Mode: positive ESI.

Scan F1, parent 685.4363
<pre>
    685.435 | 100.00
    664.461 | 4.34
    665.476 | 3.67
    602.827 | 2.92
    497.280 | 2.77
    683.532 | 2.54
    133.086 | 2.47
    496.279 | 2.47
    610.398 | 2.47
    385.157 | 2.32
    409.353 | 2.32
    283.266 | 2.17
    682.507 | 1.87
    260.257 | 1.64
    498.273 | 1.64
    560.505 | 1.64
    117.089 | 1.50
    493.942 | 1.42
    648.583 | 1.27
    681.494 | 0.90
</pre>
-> Best ion formula, uncertain: C42H63NaO4P+. This ion alone may not settle the call. Observed at 9.7 min.

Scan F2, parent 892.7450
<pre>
    283.264 | 100.00 = C18H35O2+
    892.750 | 79.83 = C50H102NO11+ precursor
    311.292 | 53.42
    284.265 | 22.31
    255.229 | 12.87
    312.303 | 8.15
    309.277 | 6.57
    563.232 | 5.00
    163.120 | 4.54
    95.088 | 4.44
    271.177 | 4.07
    170.126 | 3.98
    273.197 | 3.70
    749.451 | 3.70
    156.109 | 3.61
    890.640 | 3.52
    98.981 | 3.43
    487.327 | 3.43
    616.459 | 3.43
    853.616 | 3.33
    460.215 | 3.24
    510.464 | 3.24
    119.084 | 3.15
    309.128 | 3.15
    561.209 | 3.15
    836.568 | 3.15
    243.007 | 3.05
    433.224 | 3.05
    126.134 | 2.96
    149.134 | 2.87
    552.201 | 2.87
    888.621 | 2.87
    129.072 | 2.78
    216.148 | 2.78
    310.287 | 2.78
    325.281 | 2.78
</pre>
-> Best ion formula, uncertain: C50H102NO11+. This ion alone may not settle the call. (p = 0.51). Observed at 9.3 min.

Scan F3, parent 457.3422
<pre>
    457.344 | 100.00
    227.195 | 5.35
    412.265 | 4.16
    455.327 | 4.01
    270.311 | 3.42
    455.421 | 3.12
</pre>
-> Best ion formula, uncertain: C28H45N2O3+. Observed at 9.4 min.

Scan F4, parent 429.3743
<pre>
    165.091 | 100.00 = C10H13O2+
    429.374 | 85.99 = C29H49O2+ precursor
    164.085 | 15.95
    427.395 | 15.95
    135.083 | 14.51
    179.111 | 10.21
    201.124 | 10.05
    205.123 | 9.89 = C13H17O2+
    166.098 | 9.25
    177.091 | 8.45 = C11H13O2+
    97.108 | 8.14
    149.102 | 7.02
    194.997 | 6.86
    174.062 | 6.70
    218.980 | 6.70
    189.131 | 6.22
    199.128 | 5.74
    286.242 | 5.74
    115.051 | 5.58
    236.158 | 5.58
    219.173 | 5.42
    83.084 | 5.10
    174.105 | 4.94
    188.091 | 4.94
    401.339 | 4.79 = C27H45O2+ (loss of C2H4)
    85.100 | 4.63
    175.072 | 4.46
    215.143 | 4.46 = C15H19O+
    162.068 | 4.31
    303.225 | 4.31
    150.105 | 4.15
    161.108 | 4.15
    173.096 | 4.15 = C12H13O+
    215.124 | 4.15
    81.070 | 3.99
    204.111 | 3.99
</pre>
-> Best ion formula, uncertain: C29H49O2+. (p = 0.85). Observed at 9.3 min.

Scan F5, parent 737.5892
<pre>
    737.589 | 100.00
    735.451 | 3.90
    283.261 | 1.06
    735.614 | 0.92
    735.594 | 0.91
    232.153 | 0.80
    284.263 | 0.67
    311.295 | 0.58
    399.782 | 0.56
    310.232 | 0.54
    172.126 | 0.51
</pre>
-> Best ion formula, uncertain: C44H81O8+. This scan alone may not settle the call. Observed at 9.6 min.

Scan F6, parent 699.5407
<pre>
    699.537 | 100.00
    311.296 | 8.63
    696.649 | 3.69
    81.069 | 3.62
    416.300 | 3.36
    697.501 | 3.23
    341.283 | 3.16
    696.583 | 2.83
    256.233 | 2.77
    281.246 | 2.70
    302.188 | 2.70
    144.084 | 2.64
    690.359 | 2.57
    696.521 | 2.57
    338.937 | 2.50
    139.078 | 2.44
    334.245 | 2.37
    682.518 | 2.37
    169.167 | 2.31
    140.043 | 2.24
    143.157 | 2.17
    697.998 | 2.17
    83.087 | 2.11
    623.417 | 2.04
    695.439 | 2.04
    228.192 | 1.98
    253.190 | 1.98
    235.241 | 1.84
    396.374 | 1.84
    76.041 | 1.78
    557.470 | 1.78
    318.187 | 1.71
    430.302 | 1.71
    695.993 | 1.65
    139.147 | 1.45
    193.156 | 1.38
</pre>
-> Mass differences fit NH3 to 682.518. By mass alone: 81.069 C6H9+. Observed at 9.4 min.

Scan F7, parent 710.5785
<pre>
    367.357 | 100.00 = C24H47O2+
    368.362 | 25.59
    710.578 | 15.21 = C38H80NO10+ precursor
    693.548 | 9.92 = C38H77O10+ (loss of NH3)
    177.112 | 6.40
    133.088 | 6.29
    369.365 | 4.84
    89.061 | 3.68
    283.262 | 2.90
    117.089 | 2.80
    694.583 | 2.54
    694.555 | 2.46
    389.260 | 2.12
    175.132 | 2.07
</pre>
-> Tentatively CCCCCCCCCCCCCCCCCCCCCC(=O)OCCOCCOCCOCCOCCOCCOCCOCCO or a related isomer (C38H76O10, [M+NH4]+). (p = 0.52). Observed at 8.8 min.
Structure candidates for C38H76O10 [M+NH4]+, most likely first: CCCCCCCCCCCCCCCCCCCCCC(=O)OCCOCCOCCOCCOCCOCCOCCOCCO, p=0.39; not listed, p=0.61

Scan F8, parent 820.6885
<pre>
    283.264 | 100.00 = C18H35O2+
    820.687 | 26.25 = C46H94NO10+ precursor
    311.296 | 16.25 = C20H39O2+
    284.268 | 15.72
    255.232 | 13.51 = C16H31O2+
    285.268 | 3.55
    312.299 | 3.04
    569.409 | 2.44
</pre>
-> Best ion formula, uncertain: C46H94NO10+. (p = 0.70). Observed at 9.4 min.
Structure candidates for C46H90O10 [M+NH4]+, most likely first: CCCCCCCCCCCCCCCC(=O)OCCOCCOCCOCCOCCOCCOCCOC(=O)CCCCCCCCCCCCCCC, p=0.33; not listed, p=0.67

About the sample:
Species: Homo sapiens
Mass spectrometer: maXis
Preparation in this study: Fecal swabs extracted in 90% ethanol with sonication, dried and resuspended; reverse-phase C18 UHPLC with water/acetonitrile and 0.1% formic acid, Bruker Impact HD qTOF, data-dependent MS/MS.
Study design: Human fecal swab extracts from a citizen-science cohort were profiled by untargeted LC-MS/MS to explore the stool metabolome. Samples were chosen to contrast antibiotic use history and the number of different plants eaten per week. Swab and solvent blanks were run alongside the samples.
Run details: extract: 90% ethanol; material: feces (swab extract)
Data set: AMG 500 09202016
Tags: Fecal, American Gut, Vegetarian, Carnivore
